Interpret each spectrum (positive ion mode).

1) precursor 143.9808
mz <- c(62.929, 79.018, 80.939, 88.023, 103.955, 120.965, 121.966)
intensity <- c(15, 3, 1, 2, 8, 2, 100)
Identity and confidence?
Reads as inorganic or metal-containing ion. It comes off at 8.2 min.

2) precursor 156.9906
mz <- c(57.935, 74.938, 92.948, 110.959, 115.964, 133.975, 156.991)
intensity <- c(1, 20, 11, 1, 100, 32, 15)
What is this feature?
Reads as inorganic or metal-containing ion. It comes off at 8.2 min.

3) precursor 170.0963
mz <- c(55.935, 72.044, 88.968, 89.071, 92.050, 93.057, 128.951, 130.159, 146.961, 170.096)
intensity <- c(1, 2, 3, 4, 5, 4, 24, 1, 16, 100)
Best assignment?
The ion is C12H12N+. It comes off at 8.3 min.

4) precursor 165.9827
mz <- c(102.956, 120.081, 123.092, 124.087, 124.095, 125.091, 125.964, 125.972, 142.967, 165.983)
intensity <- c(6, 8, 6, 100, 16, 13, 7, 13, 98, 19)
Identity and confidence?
Reads as inorganic or metal-containing ion. It comes off at 8.3 min.

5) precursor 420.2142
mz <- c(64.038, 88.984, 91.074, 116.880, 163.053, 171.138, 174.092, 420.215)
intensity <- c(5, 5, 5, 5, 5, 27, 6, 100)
assignment <- c("CH6NO2+", NA, NA, NA, "C13H7+", "C10H19O2+", "C11H12NO+", "C22H26N7O2+ (precursor)")
What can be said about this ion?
[M+H]+ of C22H25N7O2; best candidate, uncertain: Cn1cc(-c2[nH]c3cc(NC(=O)C(N)C4CCCCC4)cc4c3c2C=NNC4=O)cn1. A better scan would help confirm this. It comes off at 8.3 min.
Candidates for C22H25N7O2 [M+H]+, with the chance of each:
- Cn1cc(-c2[nH]c3cc(NC(=O)C(N)C4CCCCC4)cc4c3c2C=NNC4=O)cn1 59%
- something else 41%

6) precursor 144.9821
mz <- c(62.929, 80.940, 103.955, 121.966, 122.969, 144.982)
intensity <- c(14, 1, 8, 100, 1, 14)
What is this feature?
Reads as inorganic or metal-containing ion. It comes off at 8.3 min.

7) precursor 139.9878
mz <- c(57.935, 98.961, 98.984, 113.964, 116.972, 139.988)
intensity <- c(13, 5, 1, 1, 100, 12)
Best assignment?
Reads as inorganic or metal-containing ion. It comes off at 8.3 min.

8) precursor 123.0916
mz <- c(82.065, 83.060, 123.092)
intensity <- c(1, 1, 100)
assignment <- c("C5H8N+", "C4H7N2+", "C7H11N2+ (precursor)")
Annotation?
The ion is C7H11N2+. A better scan would help confirm this. It comes off at 8.4 min.

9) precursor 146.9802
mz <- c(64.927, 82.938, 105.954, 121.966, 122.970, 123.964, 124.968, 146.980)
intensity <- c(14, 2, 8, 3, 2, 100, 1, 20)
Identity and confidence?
Probably not a sample metabolite as such: magnesium adduct ion, MgC2H4N2O2Cl+. It comes off at 8.4 min.

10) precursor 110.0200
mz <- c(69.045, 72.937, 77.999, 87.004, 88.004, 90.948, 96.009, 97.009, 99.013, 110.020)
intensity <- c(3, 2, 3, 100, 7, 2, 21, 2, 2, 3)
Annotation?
Probably not a sample metabolite as such: magnesium adduct ion, MgC2H4N3O+. It comes off at 8.4 min.

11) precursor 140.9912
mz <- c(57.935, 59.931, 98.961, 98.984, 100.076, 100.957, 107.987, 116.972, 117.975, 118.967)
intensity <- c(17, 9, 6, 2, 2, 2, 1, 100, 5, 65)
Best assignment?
Reads as inorganic or metal-containing ion. It comes off at 8.4 min.

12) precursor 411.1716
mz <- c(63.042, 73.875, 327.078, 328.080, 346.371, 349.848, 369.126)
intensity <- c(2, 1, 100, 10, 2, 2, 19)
assignment <- c(NA, NA, "C18H16O4P+", NA, NA, NA, "C21H22O4P+")
What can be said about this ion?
C24H28O4P+; most likely C24H27O4P as [M+H]+. No structure assigned. Class: Organic phosphoric acids and derivatives. It comes off at 8.5 min.
Candidates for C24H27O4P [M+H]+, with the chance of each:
- Bis(2-isopropylphenyl) phenyl phosphate, CC(C)c1ccccc1OP(=O)(Oc1ccccc1)Oc1ccccc1C(C)C 18%
- something else 82%

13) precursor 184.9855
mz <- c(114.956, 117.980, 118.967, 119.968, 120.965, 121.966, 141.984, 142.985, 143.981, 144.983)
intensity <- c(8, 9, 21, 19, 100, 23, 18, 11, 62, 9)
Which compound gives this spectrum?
Reads as inorganic or metal-containing ion. It comes off at 8.6 min.

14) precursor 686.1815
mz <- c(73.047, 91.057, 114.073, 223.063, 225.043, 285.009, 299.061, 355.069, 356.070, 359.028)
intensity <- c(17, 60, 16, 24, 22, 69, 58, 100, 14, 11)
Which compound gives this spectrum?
Reads as siloxane background ion. It comes off at 8.6 min.

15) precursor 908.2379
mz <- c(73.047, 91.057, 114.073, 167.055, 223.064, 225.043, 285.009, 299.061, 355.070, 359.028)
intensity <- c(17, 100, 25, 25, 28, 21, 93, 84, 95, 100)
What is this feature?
Reads as siloxane background ion. It comes off at 8.9 min.

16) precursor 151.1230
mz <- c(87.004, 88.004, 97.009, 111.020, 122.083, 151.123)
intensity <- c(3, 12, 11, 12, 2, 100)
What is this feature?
Best ion formula, uncertain: C9H15N2+. A better scan would help confirm this. It comes off at 8.9 min.

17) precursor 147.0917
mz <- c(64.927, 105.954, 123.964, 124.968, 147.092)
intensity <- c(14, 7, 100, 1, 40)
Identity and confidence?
Reads as inorganic or metal-containing ion. It comes off at 8.9 min.

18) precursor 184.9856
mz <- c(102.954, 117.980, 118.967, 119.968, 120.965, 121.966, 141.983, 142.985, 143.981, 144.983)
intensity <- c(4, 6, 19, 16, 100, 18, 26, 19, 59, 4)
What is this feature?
Reads as inorganic or metal-containing ion. It comes off at 9.0 min.

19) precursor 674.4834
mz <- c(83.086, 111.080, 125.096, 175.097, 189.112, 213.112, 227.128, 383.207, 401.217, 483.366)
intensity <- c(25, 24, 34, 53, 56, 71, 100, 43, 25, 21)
assignment <- c("C6H11+", "C7H11O+", "C8H13O+", "C8H15O4+", "C9H17O4+", "C11H17O4+", "C12H19O4+", NA, "C20H33O8+", "C28H51O6+")
Which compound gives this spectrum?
Best ion formula, uncertain: C36H68NO10+. It comes off at 9.1 min.

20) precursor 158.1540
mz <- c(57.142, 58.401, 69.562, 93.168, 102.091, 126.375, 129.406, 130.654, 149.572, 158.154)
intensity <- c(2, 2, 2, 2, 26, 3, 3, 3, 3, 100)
assignment <- c(NA, NA, NA, NA, "C5H12NO+", NA, NA, NA, NA, "C9H20NO+ (precursor)")
Annotation?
C9H20NO+; most likely C9H19NO as [M+H]+. No structure assigned. A better scan would help confirm this. It comes off at 9.1 min.
Candidates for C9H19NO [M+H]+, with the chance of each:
- N-tert-butyl-2,2-dimethylpropanamide, CC(C)(C)NC(=O)C(C)(C)C 11%
- 1-(tert-butylamino)pentan-2-one, CCCC(=O)CNC(C)(C)C 4%
- 3-(tert-butylamino)pentan-2-one, CCC(NC(C)(C)C)C(C)=O 4%
- something else 81%

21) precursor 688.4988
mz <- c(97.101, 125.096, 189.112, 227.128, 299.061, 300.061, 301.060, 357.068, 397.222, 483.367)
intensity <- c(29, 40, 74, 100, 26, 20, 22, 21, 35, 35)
assignment <- c("C7H13+", "C8H13O+", "C9H17O4+", "C12H19O4+", NA, NA, NA, NA, NA, "C28H51O6+")
Annotation?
Best ion formula, uncertain: C37H70NO10+. It comes off at 9.2 min.

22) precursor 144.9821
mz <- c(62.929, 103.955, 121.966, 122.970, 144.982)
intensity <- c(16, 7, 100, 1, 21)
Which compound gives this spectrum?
Reads as inorganic or metal-containing ion. It comes off at 9.2 min.

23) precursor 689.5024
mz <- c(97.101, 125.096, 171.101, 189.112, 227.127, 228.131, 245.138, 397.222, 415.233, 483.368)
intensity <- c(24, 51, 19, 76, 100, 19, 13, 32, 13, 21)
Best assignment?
Best ion formula, uncertain: C37H70NO10+. It comes off at 9.3 min.

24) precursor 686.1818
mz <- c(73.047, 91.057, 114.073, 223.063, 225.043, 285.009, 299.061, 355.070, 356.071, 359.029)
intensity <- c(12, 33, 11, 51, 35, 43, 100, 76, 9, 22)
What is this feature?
Reads as siloxane background ion. It comes off at 9.3 min.

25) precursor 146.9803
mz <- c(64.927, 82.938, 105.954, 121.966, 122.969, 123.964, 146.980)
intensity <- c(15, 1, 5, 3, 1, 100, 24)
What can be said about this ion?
Probably not a sample metabolite as such: magnesium adduct ion, MgC2H4N2O2Cl+. It comes off at 9.3 min.

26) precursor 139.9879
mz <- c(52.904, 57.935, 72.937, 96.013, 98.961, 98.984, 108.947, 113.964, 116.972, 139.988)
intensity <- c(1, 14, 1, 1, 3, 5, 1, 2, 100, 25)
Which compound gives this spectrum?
Reads as inorganic or metal-containing ion. It comes off at 9.3 min.

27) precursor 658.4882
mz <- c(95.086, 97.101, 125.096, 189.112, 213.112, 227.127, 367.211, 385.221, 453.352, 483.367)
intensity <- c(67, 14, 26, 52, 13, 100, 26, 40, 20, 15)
assignment <- c("C7H11+", "C7H13+", "C8H13O+", "C9H17O4+", "C11H17O4+", "C12H19O4+", NA, "C20H33O7+", NA, "C28H51O6+")
Identity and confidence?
Best ion formula, uncertain: C36H68NO9+. It comes off at 9.5 min.

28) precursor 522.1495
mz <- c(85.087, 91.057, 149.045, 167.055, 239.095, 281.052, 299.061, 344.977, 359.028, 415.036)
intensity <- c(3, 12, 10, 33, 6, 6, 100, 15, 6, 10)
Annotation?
Reads as siloxane background ion. It comes off at 9.5 min.

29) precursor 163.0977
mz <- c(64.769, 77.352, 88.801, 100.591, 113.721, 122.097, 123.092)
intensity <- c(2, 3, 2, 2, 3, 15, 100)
assignment <- c(NA, NA, NA, NA, NA, NA, "C7H11N2+")
Identity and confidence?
C8H11N4+; most likely C8H10N4 as [M+H]+. No structure assigned. It comes off at 9.6 min.

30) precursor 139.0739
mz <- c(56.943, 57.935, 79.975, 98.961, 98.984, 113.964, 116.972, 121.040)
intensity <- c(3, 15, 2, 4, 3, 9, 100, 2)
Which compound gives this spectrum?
Reads as inorganic or metal-containing ion. It comes off at 9.6 min.

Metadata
Species named by the depositors: Mammalia
Mass spectrometer: Q Exactive
Preparation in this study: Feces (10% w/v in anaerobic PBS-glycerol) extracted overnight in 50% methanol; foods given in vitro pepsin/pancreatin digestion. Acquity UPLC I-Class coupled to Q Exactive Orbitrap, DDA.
Extract: 50% methanol
Material: in vitro digested food
Method: LC-MS/MS, Q Exactive, DDA
Dataset: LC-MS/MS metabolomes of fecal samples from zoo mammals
